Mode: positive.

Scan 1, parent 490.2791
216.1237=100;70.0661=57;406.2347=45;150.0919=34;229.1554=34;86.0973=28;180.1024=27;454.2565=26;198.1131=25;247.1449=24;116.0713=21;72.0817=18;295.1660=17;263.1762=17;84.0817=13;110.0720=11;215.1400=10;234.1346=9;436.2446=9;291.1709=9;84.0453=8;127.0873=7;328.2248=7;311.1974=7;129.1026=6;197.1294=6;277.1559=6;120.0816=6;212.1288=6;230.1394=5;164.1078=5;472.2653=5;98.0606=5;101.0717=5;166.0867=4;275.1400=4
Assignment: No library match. No confident formula. Small ions: 150.0919 C9H12NO+, 116.0713 C5H10NO2+, 110.0720 C5H8N3+, 86.0973 C5H12N+, 84.0817 C5H10N+. Commonly read as 86.0973 (leucine or isoleucine immonium), though other structures fit. Eluted at 158 s.

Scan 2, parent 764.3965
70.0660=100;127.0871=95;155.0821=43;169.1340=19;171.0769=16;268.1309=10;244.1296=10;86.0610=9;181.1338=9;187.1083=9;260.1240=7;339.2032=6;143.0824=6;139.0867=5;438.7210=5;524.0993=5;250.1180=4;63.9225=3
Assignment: Fragment formulas: 155.0821 C7H11N2O2+, 127.0871 C6H11N2O+, 70.0660 C4H8N+. Tentative composition C34H54N9O11+. Confidence 0.58. Eluted at 160 s.

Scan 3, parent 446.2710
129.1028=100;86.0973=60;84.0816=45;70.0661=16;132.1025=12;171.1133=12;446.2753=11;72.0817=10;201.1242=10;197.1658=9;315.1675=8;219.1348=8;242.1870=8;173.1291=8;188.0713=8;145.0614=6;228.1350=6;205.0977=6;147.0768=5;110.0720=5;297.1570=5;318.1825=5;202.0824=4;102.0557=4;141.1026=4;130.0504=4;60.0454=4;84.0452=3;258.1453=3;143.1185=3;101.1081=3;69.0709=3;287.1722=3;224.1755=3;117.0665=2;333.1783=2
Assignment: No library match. No confident formula. Small ions: 171.1133 C8H15N2O2+, 132.1025 C6H14NO2+, 129.1028 C6H13N2O+, 86.0973 C5H12N+, 84.0816 C5H10N+. Commonly read as 86.0973 (leucine or isoleucine immonium), 84.0816 (lysine or pipecolate immonium), though other structures fit. Eluted at 161 s.

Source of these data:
Organism or sample type: Akkermansia muciniphila
Acquired on: Q Exactive
Strain: ATCC BAA-835
Time: 18 h
Treatment: chemical mixture added
Extract: methanol-water 4:1
Method: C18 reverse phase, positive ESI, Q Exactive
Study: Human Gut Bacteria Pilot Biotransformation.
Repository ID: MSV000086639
